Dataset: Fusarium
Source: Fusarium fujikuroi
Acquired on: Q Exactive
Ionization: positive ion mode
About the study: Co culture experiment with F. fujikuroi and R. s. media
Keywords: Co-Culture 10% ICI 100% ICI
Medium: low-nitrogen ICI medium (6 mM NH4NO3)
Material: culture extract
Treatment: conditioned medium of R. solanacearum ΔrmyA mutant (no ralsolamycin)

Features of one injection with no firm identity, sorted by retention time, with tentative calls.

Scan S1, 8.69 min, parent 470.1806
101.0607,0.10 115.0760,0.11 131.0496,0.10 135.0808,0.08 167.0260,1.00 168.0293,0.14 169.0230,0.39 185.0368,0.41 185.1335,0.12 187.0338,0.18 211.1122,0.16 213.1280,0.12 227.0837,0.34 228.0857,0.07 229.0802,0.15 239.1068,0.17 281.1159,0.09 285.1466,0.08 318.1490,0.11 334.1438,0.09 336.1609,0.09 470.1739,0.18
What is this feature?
Small ions: 135.0808 C9H11O+, 115.0760 C6H11O2+, 101.0607 C5H9O2+.

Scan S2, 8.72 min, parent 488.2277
117.0551,0.51(C5H9O3+) 124.0397,0.21 151.0393,0.54(C8H7O3+) 154.0498,0.31(C7H8NO3+) 157.1012,0.21(C12H13+) 167.0260,1.00 168.0296,0.36 169.0230,0.85 173.0964,0.36(C12H13O+) 185.0370,0.51 185.1330,0.42(C14H17+) 187.0338,0.36 194.0454,0.31(C9H8NO4+) 211.1121,0.31(C15H15O+) 213.1275,0.95(C15H17O+) 227.0838,0.75 228.0871,0.26 229.0804,0.76 239.1071,0.23(C16H15O2+) 241.1222,0.56(C16H17O2+) 336.1598,0.24(C21H22NO3+) 338.1746,0.19(C18H26O6+•)
Annotation?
Best ion formula, uncertain: C26H34NO8+.

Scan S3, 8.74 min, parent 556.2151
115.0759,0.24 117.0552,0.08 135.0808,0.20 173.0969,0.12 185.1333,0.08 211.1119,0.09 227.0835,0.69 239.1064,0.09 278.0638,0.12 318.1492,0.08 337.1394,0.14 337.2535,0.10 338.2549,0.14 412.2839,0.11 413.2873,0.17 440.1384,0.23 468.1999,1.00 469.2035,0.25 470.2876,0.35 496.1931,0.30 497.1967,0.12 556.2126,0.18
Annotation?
Small ions: 135.0808 C9H11O+, 117.0552 C5H9O3+, 115.0759 C6H11O2+.

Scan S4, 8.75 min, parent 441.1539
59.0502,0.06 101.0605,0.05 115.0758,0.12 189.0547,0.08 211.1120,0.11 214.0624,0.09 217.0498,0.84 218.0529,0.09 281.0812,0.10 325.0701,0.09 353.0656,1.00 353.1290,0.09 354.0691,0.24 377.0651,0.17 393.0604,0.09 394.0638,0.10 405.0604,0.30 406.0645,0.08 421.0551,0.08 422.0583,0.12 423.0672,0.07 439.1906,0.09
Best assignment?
Small ions: 115.0758 C6H11O2+, 101.0605 C5H9O2+.

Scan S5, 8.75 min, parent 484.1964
101.0605,0.21(C5H9O2+) 115.0758,0.18(C6H11O2+) 167.0260,0.74 170.0451,0.32(C7H8NO4+) 183.1169,0.17(C14H15+) 185.0369,0.37 185.1328,0.94(C14H17+) 211.1120,0.55(C15H15O+) 213.1281,0.40(C15H17O+) 227.0837,1.00 237.1275,0.27(C17H17O+) 239.1068,0.72(C16H15O2+) 245.1536,0.21(C16H21O2+) 253.1231,0.17(C17H17O2+) 263.1073,0.28(C18H15O2+) 265.1230,0.57(C18H17O2+) 267.1385,0.19(C18H19O2+) 318.1493,0.59(C21H20NO2+) 336.1594,0.45(C21H22NO3+) 346.1439,0.32(C22H20NO3+) 364.1548,0.30(C22H22NO4+) 406.1626,0.23(C21H26O8+•)
Best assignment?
C26H30NO8+; most likely C26H29NO8 as [M+H]+. No structure assigned.

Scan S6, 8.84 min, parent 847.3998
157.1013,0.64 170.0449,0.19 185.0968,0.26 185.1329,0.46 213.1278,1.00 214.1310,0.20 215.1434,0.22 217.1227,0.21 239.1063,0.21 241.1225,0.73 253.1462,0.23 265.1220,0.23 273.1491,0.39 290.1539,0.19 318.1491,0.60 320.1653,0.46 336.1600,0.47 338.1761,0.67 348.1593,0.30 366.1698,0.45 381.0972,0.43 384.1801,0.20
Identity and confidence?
Small ions: 157.1013 C12H13+.

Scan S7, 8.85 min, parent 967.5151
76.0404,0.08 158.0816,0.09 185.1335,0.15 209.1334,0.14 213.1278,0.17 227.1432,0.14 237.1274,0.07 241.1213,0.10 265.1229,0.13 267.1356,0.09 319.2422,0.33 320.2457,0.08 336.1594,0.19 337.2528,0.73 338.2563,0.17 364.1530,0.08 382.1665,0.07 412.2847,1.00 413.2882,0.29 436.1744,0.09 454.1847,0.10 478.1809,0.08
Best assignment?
Small ions: 158.0816 C7H12NO3+.

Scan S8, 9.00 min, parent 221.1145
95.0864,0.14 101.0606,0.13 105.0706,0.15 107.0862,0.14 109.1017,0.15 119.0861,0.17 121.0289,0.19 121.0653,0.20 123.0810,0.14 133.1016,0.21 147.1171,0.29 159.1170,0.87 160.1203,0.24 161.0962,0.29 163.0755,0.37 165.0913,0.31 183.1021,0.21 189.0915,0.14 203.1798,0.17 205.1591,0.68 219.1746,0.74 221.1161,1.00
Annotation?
Best ion formula, uncertain: C11H18NaO3+. This spectrum alone may not be enough to confirm it.
